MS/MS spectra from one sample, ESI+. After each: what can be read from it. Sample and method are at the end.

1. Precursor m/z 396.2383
81.0701 171 C6H9+
85.1014 145 C6H13+
89.0598 353
93.0700 173 C7H9+
95.0857 170 C7H11+
101.0597 195 C5H9O2+
105.0336 118 C7H5O+
107.0856 228 C8H11+
109.1014 175 C8H13+
119.0857 113 C9H11+
121.1014 172 C9H13+
125.0963 117 C8H13O+
133.0859 161
133.1015 145 C10H13+
143.1068 138 C8H15O2+
145.1015 116 C11H13+
149.0236 999 C8H5O3+
149.0598 289 C9H9O2+
161.1327 102 C12H17+
163.0759 108 C10H11O2+
175.1124 101 C12H15O+
175.1483 120 C13H19+
213.1480 114 C12H21O3+
219.1752 227 C15H23O+
239.1490 126 C10H23O6+
245.0473 170
361.2748 139
379.2299 144
Identity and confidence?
Ion C21H34NO6+, likely [M+NH4]+ of C21H30O6; structure open. (p = 0.84). It comes off at 637 s.

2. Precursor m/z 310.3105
81.0702 219 C6H9+
83.0858 459 C6H11+
85.1013 93 C6H13+
93.0703 110 C7H9+
95.0857 294 C7H11+
97.0650 104 C6H9O+
97.1014 417 C7H13+
100.0758 127 C5H10NO+
107.0858 85 C8H11+
109.1014 194 C8H13+
111.0806 106 C7H11O+
111.1170 166 C8H15+
114.0916 139 C6H12NO+
121.1014 196 C9H13+
123.1169 117 C9H15+
125.1327 57 C9H17+
128.1070 105 C7H14NO+
135.1171 235 C10H15+
137.1327 54 C10H17+
139.1119 58 C9H15O+
149.1327 122 C11H17+
153.1270 59 C10H17O+
163.1485 88 C12H19+
177.1637 57
258.2377 53
275.2740 314 C20H35+
293.2848 298 C20H37O+
310.3107 999 C20H40NO+ precursor
Identity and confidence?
Ion C20H40NO+, likely [M+H]+ of C20H39NO; structure open. (p = 0.81). It comes off at 707 s.

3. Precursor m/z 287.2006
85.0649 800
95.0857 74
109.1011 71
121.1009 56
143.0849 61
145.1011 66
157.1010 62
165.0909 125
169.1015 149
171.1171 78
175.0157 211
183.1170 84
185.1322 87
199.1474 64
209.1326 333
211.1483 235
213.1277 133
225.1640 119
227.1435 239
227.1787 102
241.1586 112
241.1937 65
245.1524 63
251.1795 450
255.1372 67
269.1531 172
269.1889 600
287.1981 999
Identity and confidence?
Mass differences fit 2 H2O to 251.1795, C2H6O to 241.1586, C2H4O2 to 227.1787. By mass alone: 171.1171 C13H15+, 169.1015 C13H13+, 157.1010 C12H13+, 145.1011 C11H13+, 121.1009 C9H13+, 109.1011 C8H13+, 95.0857 C7H11+, 85.0649 C5H9O+. Formula: undetermined. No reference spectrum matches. It comes off at 619 s.

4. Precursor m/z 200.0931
77.0137 29
81.0450 48 C4H5N2+
85.0651 21
95.0857 21
107.0606 20
109.0397 419
113.0345 29
118.0401 782 C6H4N3+
120.0558 43 C6H6N3+
121.0638 32
122.0712 49 C6H8N3+
132.0557 158 C7H6N3+
133.0636 217 C7H7N3+•
134.0712 20
136.0507 999
140.1180 21
142.1417 22
146.0720 33
150.0663 31
159.0668 982 C8H7N4+
160.0746 996 C8H8N4+•
171.1816 41
173.0826 127 C9H9N4+
177.0769 62
200.0931 853 C10H10N5+ precursor
Identity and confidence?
Composition C10H10N5+; not identified further. (p = 0.93). It comes off at 672 s.

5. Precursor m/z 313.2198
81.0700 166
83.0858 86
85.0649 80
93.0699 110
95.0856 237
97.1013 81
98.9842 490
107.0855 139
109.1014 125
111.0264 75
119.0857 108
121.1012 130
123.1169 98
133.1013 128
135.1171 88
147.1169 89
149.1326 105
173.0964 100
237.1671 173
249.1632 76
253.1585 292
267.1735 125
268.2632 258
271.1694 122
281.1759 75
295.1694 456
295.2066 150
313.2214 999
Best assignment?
By mass alone: 149.1326 C11H17+, 135.1171 C10H15+, 123.1169 C9H15+, 121.1012 C9H13+, 109.1014 C8H13+, 107.0855 C8H11+, 97.1013 C7H13+, 95.0856 C7H11+, 93.0699 C7H9+, 85.0649 C5H9O+, 83.0858 C6H11+, 81.0700 C6H9+. Formula: undetermined. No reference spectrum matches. It comes off at 618 s.

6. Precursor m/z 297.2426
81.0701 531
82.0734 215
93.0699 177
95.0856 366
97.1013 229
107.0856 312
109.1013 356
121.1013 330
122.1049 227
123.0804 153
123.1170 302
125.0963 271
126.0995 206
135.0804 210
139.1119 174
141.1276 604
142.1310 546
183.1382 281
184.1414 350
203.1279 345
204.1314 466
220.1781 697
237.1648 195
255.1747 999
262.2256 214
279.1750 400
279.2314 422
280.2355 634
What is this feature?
Ion C18H33O3+, likely [M+H]+ of C18H32O3; structure open. It comes off at 620 s.

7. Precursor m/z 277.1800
81.0701 163 C6H9+
89.0596 81
93.0699 109 C7H9+
95.0855 181 C7H11+
105.0700 111 C8H9+
107.0857 175 C8H11+
109.1014 97 C8H13+
119.0857 278 C9H11+
121.1010 181 C9H13+
123.1169 107 C9H15+
133.1011 139 C10H13+
135.1166 98 C10H15+
145.1013 82 C11H13+
149.1323 108 C11H17+
159.1171 95 C12H15+
161.1326 92 C12H17+
173.1323 108 C13H17+
179.1065 125 C11H15O2+
185.1328 89 C14H17+
201.1633 99 C15H21+
215.1638 141
217.1585 86 C15H21O+
235.1693 999 C15H23O2+
241.1952 107
259.1121 77
259.2058 354
260.1591 92
277.1801 997 C17H25O3+ precursor
What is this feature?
Ion C17H25O3+, likely [M+H]+ of C17H24O3; structure open. (p = 0.79). It comes off at 632 s.

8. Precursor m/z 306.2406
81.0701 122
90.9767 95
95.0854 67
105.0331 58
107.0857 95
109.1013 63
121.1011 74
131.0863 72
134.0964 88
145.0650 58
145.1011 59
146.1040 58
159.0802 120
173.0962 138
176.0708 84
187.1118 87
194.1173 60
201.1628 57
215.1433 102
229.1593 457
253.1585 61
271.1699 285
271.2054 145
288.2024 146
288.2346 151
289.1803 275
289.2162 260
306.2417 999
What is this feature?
Composition C17H33NNaO2+; not identified further. Another ion of the same compound would help confirm this. It comes off at 621 s.

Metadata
Source given for the study: environmental samples
MS platform: Q Exactive
Study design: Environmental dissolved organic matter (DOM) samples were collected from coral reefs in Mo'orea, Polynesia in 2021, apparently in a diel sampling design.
Material: reef water dissolved organic matter
Setting: coral reef
Study: Moorea2021 Diel PearlJam Recharge
